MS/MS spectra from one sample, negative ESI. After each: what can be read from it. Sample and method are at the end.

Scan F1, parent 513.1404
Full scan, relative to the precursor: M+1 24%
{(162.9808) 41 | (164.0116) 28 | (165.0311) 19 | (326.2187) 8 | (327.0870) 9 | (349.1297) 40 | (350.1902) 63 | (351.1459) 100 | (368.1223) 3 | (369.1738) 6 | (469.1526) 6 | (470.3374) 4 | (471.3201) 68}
Ion formula C26H25O11-; adduct and structure open. A better scan would help confirm this. Some main peaks are unassigned, so the spectrum may be mixed. tR 57.2 min. Energy setting: 35.

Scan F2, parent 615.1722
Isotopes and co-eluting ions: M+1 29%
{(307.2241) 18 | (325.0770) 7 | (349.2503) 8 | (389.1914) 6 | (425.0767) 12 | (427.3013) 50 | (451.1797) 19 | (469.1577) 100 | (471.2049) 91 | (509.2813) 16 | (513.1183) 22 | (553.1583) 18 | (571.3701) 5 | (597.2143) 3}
Ion formula C30H31O14-; adduct and structure open. A better scan would help confirm this. tR 57.4 min. Energy setting: 35.

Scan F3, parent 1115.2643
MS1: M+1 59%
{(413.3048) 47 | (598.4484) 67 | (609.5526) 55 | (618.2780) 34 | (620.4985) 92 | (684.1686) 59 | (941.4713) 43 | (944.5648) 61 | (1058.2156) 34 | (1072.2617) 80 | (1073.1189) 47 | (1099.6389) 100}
Ion formula probably C54H51O26-. Another ion of the same compound would help confirm this. Some main peaks are unassigned, so the spectrum may be mixed. tR 57.3 min. Energy setting: 35.

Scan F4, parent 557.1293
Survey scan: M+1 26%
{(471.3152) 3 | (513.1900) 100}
Ion formula probably C27H25O13-. A better scan would help confirm this. Some main peaks are unassigned, so the spectrum may be mixed. tR 57.5 min. Energy setting: 35.

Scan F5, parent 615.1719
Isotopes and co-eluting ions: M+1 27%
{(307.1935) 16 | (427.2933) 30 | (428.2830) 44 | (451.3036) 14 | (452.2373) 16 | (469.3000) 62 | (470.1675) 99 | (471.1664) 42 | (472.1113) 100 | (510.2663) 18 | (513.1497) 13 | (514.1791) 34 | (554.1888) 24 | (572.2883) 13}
Ion formula C30H31O14-; adduct and structure open. A better scan would help confirm this. Some main peaks are unassigned, so the spectrum may be mixed. tR 57.5 min. Energy setting: 35.

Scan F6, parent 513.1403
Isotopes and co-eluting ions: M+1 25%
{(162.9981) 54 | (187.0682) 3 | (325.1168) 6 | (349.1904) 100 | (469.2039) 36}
Ion formula C26H25O11-; adduct and structure open. A better scan would help confirm this. Some main peaks are unassigned, so the spectrum may be mixed. tR 57.5 min. Energy setting: 35.

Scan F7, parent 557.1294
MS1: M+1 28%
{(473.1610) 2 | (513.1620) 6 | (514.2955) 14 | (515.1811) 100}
Ion formula probably C27H25O13-. A better scan would help confirm this. Some main peaks are unassigned, so the spectrum may be mixed. tR 57.3 min. Energy setting: 35.

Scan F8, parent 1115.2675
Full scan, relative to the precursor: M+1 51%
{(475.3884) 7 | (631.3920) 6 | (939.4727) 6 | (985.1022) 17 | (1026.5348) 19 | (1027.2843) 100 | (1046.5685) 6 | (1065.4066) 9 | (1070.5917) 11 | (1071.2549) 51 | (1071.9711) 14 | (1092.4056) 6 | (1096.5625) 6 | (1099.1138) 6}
Ion formula probably C54H51O26-. Another ion of the same compound would help confirm this. Some main peaks are unassigned, so the spectrum may be mixed. tR 57.6 min. Energy setting: 35.

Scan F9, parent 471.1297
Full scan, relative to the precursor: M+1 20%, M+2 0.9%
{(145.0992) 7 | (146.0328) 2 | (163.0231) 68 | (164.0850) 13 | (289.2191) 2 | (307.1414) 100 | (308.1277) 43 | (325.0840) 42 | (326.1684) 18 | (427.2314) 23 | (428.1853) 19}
Ion formula C24H23O10-; adduct and structure open. A better scan would help confirm this. Some main peaks are unassigned, so the spectrum may be mixed. tR 57.5 min. Energy setting: 35.

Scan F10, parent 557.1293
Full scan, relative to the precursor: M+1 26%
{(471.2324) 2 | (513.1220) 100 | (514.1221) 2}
Ion formula probably C27H25O13-. A better scan would help confirm this. Some main peaks are unassigned, so the spectrum may be mixed. tR 57.5 min. Energy setting: 35.

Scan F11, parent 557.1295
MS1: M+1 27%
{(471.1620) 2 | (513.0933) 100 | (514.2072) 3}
Ion formula probably C27H25O13-. A better scan would help confirm this. Some main peaks are unassigned, so the spectrum may be mixed. tR 57.6 min. Energy setting: 35.

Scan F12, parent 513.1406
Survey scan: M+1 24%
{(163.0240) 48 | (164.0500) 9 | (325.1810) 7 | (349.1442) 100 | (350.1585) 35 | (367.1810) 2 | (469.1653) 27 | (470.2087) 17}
Ion C26H25O11-, likely [M-H]- of C26H26O11; structure open. A better scan would help confirm this. tR 57.3 min. Energy setting: 35.
Fragment ions: 163.0240 C5H7O6-; 349.1442 C22H21O4- loss of C4H4O7

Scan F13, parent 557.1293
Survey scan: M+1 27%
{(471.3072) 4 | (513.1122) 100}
Ion formula probably C27H25O13-. A better scan would help confirm this. Some main peaks are unassigned, so the spectrum may be mixed. tR 57.5 min. Energy setting: 35.

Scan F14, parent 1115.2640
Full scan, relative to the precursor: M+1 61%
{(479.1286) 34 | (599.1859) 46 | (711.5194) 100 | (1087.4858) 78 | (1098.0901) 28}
Ion formula probably C54H51O26-. Another ion of the same compound would help confirm this. Some main peaks are unassigned, so the spectrum may be mixed. tR 57.2 min. Energy setting: 35.

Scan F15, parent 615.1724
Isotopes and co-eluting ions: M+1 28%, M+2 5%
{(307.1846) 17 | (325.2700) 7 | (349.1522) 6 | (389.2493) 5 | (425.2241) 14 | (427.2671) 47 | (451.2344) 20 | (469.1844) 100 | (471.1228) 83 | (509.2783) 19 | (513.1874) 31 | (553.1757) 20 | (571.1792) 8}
Ion formula C30H31O14-; adduct and structure open. A better scan would help confirm this. Some main peaks are unassigned, so the spectrum may be mixed. tR 57.3 min. Energy setting: 35.

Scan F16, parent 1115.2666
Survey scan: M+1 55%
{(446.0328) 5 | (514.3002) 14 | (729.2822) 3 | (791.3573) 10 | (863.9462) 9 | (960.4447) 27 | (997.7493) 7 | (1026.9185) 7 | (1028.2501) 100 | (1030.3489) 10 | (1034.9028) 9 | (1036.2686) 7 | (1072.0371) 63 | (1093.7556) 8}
Ion formula probably C54H51O26-. Another ion of the same compound would help confirm this. tR 57.5 min. Energy setting: 35.

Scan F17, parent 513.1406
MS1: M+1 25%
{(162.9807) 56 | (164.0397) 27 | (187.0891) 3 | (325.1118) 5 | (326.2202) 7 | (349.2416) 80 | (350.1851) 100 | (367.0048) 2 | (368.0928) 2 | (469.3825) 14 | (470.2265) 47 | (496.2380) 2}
Ion formula C26H25O11-; adduct and structure open. A better scan would help confirm this. Some main peaks are unassigned, so the spectrum may be mixed. tR 57.3 min. Energy setting: 35.

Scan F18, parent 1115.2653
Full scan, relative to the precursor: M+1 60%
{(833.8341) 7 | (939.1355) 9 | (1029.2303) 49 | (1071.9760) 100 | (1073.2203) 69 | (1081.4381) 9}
Ion formula probably C54H51O26-. Another ion of the same compound would help confirm this. tR 57.3 min. Energy setting: 35.
Fragment ions: 1029.2303 C50H45O24- loss of C4H6O2; 1073.2203 C51H45O26- loss of C3H6

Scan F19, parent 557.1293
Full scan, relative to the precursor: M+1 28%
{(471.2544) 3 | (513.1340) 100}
Ion formula probably C27H25O13-. A better scan would help confirm this. tR 57.4 min. Energy setting: 35.

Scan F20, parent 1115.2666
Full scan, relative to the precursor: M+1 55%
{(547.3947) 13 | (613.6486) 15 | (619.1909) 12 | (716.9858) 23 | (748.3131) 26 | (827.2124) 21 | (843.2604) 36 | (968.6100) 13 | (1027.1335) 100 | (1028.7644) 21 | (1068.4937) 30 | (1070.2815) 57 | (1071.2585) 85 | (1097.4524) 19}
Ion formula probably C54H51O26-. Another ion of the same compound would help confirm this. Some main peaks are unassigned, so the spectrum may be mixed. tR 57.5 min. Energy setting: 35.

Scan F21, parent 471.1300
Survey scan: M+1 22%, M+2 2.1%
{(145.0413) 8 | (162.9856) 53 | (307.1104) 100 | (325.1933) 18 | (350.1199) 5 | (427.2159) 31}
Ion formula C24H23O10-; adduct and structure open. A better scan would help confirm this. Some main peaks are unassigned, so the spectrum may be mixed. tR 57.4 min. Energy setting: 35.

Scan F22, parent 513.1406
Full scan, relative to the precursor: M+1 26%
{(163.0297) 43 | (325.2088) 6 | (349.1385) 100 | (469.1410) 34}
Ion formula C26H25O11-; adduct and structure open. A better scan would help confirm this. Some main peaks are unassigned, so the spectrum may be mixed. tR 57.4 min. Energy setting: 35.

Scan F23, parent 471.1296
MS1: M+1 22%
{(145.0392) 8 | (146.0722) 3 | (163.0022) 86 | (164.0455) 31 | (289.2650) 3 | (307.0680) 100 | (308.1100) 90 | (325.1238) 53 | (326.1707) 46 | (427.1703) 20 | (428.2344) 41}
Ion formula C24H23O10-; adduct and structure open. A better scan would help confirm this. tR 57.6 min. Energy setting: 35.

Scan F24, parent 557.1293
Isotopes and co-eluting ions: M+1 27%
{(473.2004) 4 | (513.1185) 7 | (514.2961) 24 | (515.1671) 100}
Ion formula probably C27H25O13-. A better scan would help confirm this. Some main peaks are unassigned, so the spectrum may be mixed. tR 57.3 min. Energy setting: 35.

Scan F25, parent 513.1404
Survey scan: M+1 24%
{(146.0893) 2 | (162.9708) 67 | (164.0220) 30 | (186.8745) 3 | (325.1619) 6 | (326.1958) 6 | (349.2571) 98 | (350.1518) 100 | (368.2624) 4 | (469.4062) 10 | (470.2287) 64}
Ion formula C26H25O11-; adduct and structure open. A better scan would help confirm this. Some main peaks are unassigned, so the spectrum may be mixed. tR 57.3 min. Energy setting: 35.

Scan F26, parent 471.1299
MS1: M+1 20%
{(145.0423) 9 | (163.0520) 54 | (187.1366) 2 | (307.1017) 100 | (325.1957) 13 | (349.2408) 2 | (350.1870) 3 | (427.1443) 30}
Ion formula C24H23O10-; adduct and structure open. A better scan would help confirm this. tR 57.3 min. Energy setting: 35.

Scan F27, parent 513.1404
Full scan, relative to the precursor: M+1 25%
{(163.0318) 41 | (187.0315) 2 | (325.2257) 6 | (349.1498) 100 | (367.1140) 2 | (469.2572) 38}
Ion formula C26H25O11-; adduct and structure open. A better scan would help confirm this. Some main peaks are unassigned, so the spectrum may be mixed. tR 57.5 min. Energy setting: 35.

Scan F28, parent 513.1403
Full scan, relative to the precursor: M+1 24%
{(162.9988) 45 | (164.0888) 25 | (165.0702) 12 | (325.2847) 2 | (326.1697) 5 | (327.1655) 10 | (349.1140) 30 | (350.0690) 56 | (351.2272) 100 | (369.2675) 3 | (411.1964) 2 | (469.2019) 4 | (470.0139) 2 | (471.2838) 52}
Ion formula C26H25O11-; adduct and structure open. A better scan would help confirm this. Some main peaks are unassigned, so the spectrum may be mixed. tR 57.2 min. Energy setting: 35.

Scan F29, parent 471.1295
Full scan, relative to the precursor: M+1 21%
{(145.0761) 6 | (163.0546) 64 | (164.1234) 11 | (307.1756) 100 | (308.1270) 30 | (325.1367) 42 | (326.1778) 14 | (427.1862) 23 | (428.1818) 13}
Ion formula C24H23O10-; adduct and structure open. A better scan would help confirm this. Some main peaks are unassigned, so the spectrum may be mixed. tR 57.5 min. Energy setting: 35.

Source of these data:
Listed for the study as a whole: Petroselinum crispum, blank sample
Instrument: LTQ-FT (Thermo Fisher Scientific)
Sample: tissue: shoot; cultivar: Paramount; treatment: greenhouse grown, 34S labeled
Study: LC-MS analysis of parsley
